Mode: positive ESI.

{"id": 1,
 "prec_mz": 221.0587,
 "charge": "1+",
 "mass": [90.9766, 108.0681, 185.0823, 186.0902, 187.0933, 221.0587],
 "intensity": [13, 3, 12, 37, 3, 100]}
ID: Likely formula C10H9ClN4 ([M+H]+, ion C10H10ClN4+). Retention time: 169 s.
Structure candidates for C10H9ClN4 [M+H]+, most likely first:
- 4-N-(6-chloropyridazin-3-yl)benzene-1,4-diamine, Nc1ccc(Nc2ccc(Cl)nn2)cc1: 0.07
- Nc1ccc(Nc2nccc(Cl)n2)cc1 (in silico): 0.06
- 4-N-(5-chloropyrimidin-2-yl)benzene-1,4-diamine, Nc1ccc(Nc2ncc(Cl)cn2)cc1: 0.06
- none of these: 0.81
Peaks:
- 221.0587: precursor
- 186.0902: C10H10N4+•
- 185.0823: C10H9N4+ (loss of HCl)

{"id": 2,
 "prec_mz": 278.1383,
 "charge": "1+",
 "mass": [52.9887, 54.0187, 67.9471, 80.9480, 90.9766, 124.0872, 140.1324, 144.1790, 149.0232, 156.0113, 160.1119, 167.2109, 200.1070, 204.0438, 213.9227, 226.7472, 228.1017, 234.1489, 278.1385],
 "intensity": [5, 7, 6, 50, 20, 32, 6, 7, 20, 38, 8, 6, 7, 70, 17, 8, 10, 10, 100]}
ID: Mass differences fit CO2 to 234.1489. Fragments with one fitting formula: 160.1119 C11H14N+, 124.0872 C6H10N3+. No confident formula. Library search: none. Retention time: 158 s.

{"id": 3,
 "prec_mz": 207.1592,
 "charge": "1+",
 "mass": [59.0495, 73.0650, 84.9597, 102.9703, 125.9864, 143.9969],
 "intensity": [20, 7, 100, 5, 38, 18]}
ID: Likely formula C10H22O4 ([M+H]+, ion C10H23O4+). Some main peaks are unassigned, so the spectrum may be mixed. Retention time: 161 s.

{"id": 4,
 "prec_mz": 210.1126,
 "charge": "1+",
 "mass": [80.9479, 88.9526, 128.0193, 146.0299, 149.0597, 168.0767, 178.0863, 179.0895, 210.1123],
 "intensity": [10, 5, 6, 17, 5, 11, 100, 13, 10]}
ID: Best ion formula, uncertain: C11H16NO3+. Retention time: 184 s.
Peaks:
- 210.1123: precursor
- 178.0863: C10H12NO2+ (loss of CH4O)
- 149.0597: C9H9O2+ (loss of C2H7NO)

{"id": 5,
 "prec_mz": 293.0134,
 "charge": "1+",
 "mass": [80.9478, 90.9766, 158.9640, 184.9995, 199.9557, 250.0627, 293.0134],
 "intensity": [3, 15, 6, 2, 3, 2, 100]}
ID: Composition C9H10N4NaO2S2+; not identified further. This ion alone may not settle the call. Retention time: 151 s.

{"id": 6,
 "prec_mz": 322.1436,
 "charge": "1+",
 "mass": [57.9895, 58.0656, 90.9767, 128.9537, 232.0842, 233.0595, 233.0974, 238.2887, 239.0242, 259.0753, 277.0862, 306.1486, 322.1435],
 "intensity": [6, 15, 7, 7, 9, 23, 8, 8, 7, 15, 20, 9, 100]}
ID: Best ion formula, uncertain: C20H20NO3+. Retention time: 186 s.
Peaks:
- 322.1435: precursor
- 277.0862: C18H13O3+ (loss of C2H7N)
- 259.0753: C18H11O2+ (loss of C2H9NO)
- 233.0595: C16H9O2+ (loss of C4H11NO)
- 58.0656: C3H8N+

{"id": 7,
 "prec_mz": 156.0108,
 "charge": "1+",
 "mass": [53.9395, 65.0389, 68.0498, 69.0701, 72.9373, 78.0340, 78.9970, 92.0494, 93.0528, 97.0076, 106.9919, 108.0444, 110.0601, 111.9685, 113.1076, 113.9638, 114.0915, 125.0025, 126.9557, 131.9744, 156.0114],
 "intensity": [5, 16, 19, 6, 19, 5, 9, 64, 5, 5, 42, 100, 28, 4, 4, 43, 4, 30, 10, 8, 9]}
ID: Best ion formula, uncertain: C6H6NO2S+. Retention time: 151 s.
Peaks:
- 156.0114: precursor
- 113.9638: C3NO2S+ (loss of C3H6)
- 108.0444: C6H6NO+ (loss of OS)
- 92.0494: C6H6N+ (loss of O2S)
- 78.0340: C5H4N+ (loss of CH2O2S)
- 68.0498: C4H6N+ (loss of C2O2S)
- 65.0389: C5H5+ (loss of CHNO2S)

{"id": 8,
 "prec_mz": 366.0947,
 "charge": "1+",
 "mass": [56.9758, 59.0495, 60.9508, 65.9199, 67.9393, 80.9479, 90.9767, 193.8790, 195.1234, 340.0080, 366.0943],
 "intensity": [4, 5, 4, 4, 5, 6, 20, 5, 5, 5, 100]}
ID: Best ion formula, uncertain: C18H17NNaO6+. This ion alone may not settle the call. Retention time: 208 s.

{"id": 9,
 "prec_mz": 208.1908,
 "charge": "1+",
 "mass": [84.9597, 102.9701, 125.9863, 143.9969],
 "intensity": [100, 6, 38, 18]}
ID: Best ion formula, uncertain: C10H26NO3+. This spectrum alone may not be enough to confirm it. Some main peaks are unassigned, so the spectrum may be mixed. Retention time: 170 s.

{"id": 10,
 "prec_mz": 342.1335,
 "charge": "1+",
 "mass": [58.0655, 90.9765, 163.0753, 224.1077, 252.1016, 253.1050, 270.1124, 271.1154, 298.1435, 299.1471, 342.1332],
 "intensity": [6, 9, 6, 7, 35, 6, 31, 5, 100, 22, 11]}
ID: Mass differences fit CO2 to 298.1435. Candidate ion formulas, none certain: C19H20NO5+ 0.91. Assuming C19H20NO5+: assigned ions: 298.1435 C18H20NO3+, 270.1124 C16H16NO3+, 252.1016 C16H14NO2+, 224.1077 C15H14NO+, 163.0753 C10H11O2+, 58.0655 C3H8N+. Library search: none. Retention time: 158 s.

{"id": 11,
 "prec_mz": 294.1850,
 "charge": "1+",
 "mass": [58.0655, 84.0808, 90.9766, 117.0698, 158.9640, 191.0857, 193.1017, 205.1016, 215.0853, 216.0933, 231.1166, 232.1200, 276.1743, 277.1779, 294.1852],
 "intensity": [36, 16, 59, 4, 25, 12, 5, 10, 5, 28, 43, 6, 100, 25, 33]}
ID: Likely E-10-Hydroxyamitriptyline, CN(C)CCC=C1c2ccccc2CC(O)c2ccccc21 (C20H23NO, [M+H]+). Likely class: Dibenzocycloheptenes. Retention time: 180 s.
Structure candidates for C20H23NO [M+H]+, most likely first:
- E-10-Hydroxyamitriptyline, CN(C)CCC=C1c2ccccc2CC(O)c2ccccc21: 0.71
- CN(C)CCCC1(O)c2ccccc2C=Cc2ccccc21: 0.05
- none of these: 0.24
Peaks:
- 294.1852: precursor
- 276.1743: C20H22N+ (loss of H2O)
- 231.1166: C18H15+ (loss of C2H9NO)
- 216.0933: C17H12+•
- 205.1016: C16H13+ (loss of C4H11NO)
- 193.1017: C15H13+ (loss of C5H11NO)
- 191.0857: C15H11+ (loss of C5H13NO)
- 117.0698: C9H9+ (loss of C11H15NO)
- 84.0808: C5H10N+
- 58.0655: C3H8N+ dimethyliminium

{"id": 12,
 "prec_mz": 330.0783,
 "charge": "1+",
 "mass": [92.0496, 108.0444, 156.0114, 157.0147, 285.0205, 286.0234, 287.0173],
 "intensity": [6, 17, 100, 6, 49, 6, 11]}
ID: Mass differences fit C2H7N to 285.0205. Fragments with one fitting formula: 108.0444 C6H6NO+, 92.0496 C6H6N+. No confident formula. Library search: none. Retention time: 169 s.

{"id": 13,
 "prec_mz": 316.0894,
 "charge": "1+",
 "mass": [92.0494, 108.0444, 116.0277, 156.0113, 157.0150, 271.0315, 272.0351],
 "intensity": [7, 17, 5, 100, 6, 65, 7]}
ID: Mass differences fit C2H7N to 271.0315. Fragments with one fitting formula: 108.0444 C6H6NO+, 92.0494 C6H6N+. No confident formula. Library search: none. Retention time: 152 s.

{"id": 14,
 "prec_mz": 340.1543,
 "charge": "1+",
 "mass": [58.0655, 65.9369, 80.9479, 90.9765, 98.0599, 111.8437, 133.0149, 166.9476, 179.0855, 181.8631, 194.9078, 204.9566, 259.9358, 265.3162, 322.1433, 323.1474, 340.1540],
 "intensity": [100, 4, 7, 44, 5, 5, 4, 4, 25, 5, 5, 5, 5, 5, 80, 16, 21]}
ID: Mass differences fit H2O to 322.1433. Fragments with one fitting formula: 98.0599 C5H8NO+, 58.0655 C3H8N+. No confident formula. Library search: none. Retention time: 173 s.

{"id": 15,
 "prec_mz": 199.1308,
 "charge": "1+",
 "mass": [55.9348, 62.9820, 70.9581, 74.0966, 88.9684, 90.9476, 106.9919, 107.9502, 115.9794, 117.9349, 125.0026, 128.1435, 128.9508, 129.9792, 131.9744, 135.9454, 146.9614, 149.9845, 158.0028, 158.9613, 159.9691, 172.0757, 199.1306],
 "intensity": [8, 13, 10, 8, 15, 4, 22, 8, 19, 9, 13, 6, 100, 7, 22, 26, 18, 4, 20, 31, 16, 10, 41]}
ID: Fragments with one fitting formula: 74.0966 C4H12N+. No confident formula. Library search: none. Retention time: 155 s.

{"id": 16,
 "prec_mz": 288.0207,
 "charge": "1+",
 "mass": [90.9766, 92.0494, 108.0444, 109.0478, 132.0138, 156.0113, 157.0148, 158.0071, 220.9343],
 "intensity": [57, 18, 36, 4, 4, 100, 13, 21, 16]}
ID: Tentatively Cc1onc(NS(=O)(=O)c2ccc(N)cc2)c1Cl (C10H10ClN3O3S, [M+H]+). Retention time: 170 s.
Structure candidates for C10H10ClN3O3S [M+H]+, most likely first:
- Cc1onc(NS(=O)(=O)c2ccc(N)cc2)c1Cl: 0.65
- none of these: 0.35
Peaks:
- 156.0113: C6H6NO2S+ (loss of C4H5ClN2O)
- 108.0444: C6H6NO+ (loss of C4H5ClN2O2S)
- 92.0494: C6H6N+ (loss of C4H5ClN2O3S)

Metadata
Acquired on: Q Exactive
Sample metadata: run type: pooled QC
Title: Mice GI lumen contents
Accession: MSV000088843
